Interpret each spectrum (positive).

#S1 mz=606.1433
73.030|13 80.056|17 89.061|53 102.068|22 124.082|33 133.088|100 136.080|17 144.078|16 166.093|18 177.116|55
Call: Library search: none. Formula: undetermined. Fragments with one fitting formula: 89.061 C4H9O2+, 73.030 C3H5O2+. Retention 4.8 min.

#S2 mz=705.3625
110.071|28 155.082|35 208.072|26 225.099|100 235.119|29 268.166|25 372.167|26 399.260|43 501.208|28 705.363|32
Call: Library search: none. Formula: undetermined. Retention 4.0 min.

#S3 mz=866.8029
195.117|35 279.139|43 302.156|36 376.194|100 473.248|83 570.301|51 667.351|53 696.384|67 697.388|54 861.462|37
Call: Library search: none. Formula: undetermined. Retention 4.5 min.

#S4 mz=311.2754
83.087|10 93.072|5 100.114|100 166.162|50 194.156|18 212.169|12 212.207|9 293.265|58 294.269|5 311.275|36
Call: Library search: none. Formula: undetermined. Neutral losses: H2O to 293.265. Fragments with one fitting formula: 93.072 C7H9+, 83.087 C6H11+. Retention 4.7 min.

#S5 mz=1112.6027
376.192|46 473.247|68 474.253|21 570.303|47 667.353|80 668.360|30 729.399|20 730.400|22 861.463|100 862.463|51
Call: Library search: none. Formula: undetermined. Retention 4.4 min.

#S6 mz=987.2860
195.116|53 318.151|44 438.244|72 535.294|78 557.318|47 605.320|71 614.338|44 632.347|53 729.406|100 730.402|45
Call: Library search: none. Formula: undetermined. Retention 4.4 min.

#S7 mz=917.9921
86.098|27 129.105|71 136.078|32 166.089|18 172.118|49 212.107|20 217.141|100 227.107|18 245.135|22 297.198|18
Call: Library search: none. Formula: undetermined. Fragments with one fitting formula: 86.098 C5H12N+. Retention 4.4 min.

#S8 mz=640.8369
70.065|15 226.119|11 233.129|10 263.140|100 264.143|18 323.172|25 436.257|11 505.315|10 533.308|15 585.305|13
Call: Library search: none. Formula: undetermined. Fragments with one fitting formula: 70.065 C4H8N+. Retention 4.0 min.

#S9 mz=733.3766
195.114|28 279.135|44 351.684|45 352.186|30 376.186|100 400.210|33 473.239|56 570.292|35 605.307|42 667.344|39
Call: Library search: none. Formula: undetermined. Retention 4.1 min.

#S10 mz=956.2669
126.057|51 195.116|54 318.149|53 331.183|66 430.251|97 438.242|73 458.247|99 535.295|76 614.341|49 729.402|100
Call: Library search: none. Formula: undetermined. Fragments with one fitting formula: 126.057 C6H8NO2+. Retention 4.3 min.

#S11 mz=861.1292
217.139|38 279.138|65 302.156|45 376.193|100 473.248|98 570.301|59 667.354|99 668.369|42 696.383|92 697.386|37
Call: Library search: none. Formula: undetermined. Retention 4.5 min.

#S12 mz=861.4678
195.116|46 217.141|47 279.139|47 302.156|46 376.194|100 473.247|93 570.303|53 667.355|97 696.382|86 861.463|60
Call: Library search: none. Formula: undetermined. Retention 4.4 min.

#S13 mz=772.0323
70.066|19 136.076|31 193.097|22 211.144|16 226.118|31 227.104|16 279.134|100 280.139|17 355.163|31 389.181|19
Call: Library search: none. Formula: undetermined. Fragments with one fitting formula: 70.066 C4H8N+. Retention 4.0 min.

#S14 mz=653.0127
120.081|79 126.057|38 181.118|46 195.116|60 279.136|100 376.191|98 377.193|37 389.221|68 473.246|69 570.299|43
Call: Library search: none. Formula: undetermined. Retention 4.2 min.

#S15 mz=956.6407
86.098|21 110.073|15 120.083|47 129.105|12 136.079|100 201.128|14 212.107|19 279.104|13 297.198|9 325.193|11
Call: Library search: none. Formula: undetermined. Fragments with one fitting formula: 86.098 C5H12N+. Retention 4.7 min.

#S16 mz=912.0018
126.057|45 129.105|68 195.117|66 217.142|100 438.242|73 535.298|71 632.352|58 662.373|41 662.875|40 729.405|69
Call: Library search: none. Formula: undetermined. Fragments with one fitting formula: 126.057 C6H8NO2+. Retention 4.3 min.

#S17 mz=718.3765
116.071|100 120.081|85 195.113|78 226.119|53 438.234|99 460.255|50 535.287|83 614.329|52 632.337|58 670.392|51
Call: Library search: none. Formula: undetermined. Fragments with one fitting formula: 116.071 C5H10NO2+. Retention 4.1 min.

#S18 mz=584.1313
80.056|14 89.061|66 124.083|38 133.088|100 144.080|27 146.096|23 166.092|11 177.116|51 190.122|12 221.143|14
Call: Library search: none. Formula: undetermined. Fragments with one fitting formula: 89.061 C4H9O2+. Retention 4.8 min.

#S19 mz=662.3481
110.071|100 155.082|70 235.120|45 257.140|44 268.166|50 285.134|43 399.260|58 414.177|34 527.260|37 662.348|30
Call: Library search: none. Formula: undetermined. Retention 4.0 min.

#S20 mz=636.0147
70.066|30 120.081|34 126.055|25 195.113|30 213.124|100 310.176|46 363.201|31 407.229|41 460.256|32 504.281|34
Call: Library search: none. Formula: undetermined. Fragments with one fitting formula: 70.066 C4H8N+. Retention 4.1 min.

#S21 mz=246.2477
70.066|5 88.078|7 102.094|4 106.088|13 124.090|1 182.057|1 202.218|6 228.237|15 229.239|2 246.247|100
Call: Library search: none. Formula: undetermined. Neutral losses: H2O to 228.237. Retention 4.6 min.

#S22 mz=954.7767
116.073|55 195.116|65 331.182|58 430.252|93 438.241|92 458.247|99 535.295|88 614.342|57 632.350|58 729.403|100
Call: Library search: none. Formula: undetermined. Fragments with one fitting formula: 116.073 C5H10NO2+. Retention 4.3 min.

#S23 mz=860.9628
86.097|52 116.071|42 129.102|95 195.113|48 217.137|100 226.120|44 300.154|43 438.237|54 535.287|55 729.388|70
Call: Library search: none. Formula: undetermined. Fragments with one fitting formula: 116.071 C5H10NO2+, 86.097 C5H12N+. Retention 4.2 min.

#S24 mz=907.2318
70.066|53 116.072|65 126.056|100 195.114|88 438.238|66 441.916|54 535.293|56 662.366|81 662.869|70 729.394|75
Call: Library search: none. Formula: undetermined. Fragments with one fitting formula: 116.072 C5H10NO2+, 70.066 C4H8N+. Retention 4.2 min.

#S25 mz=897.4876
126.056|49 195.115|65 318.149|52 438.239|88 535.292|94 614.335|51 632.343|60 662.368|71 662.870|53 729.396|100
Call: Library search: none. Formula: undetermined. Retention 4.2 min.

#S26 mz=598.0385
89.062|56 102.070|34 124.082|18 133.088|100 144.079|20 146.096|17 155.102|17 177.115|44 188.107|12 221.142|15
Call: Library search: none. Formula: undetermined. Fragments with one fitting formula: 89.062 C4H9O2+. Retention 4.6 min.

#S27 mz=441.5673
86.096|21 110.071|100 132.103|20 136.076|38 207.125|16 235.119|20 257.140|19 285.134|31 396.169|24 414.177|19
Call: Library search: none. Formula: undetermined. Fragments with one fitting formula: 86.096 C5H12N+. Retention 4.1 min.

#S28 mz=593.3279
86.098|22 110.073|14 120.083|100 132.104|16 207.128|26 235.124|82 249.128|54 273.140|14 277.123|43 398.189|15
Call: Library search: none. Formula: undetermined. Fragments with one fitting formula: 86.098 C5H12N+. Retention 4.2 min.

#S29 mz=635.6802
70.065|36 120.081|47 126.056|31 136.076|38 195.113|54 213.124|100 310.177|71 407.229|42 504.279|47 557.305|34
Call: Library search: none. Formula: undetermined. Fragments with one fitting formula: 70.065 C4H8N+. Retention 4.1 min.

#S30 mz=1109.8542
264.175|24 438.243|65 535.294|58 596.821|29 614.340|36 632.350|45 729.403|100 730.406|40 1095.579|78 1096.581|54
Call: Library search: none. Formula: undetermined. Retention 4.4 min.

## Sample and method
Source: Homo sapiens
Mass spectrometer: maXis
Treatment: after tooth brushing
Extract: methanol
Method: Vials
Material: saliva
Time: time point 9
Data set: SEED - Saliva Metabolomics
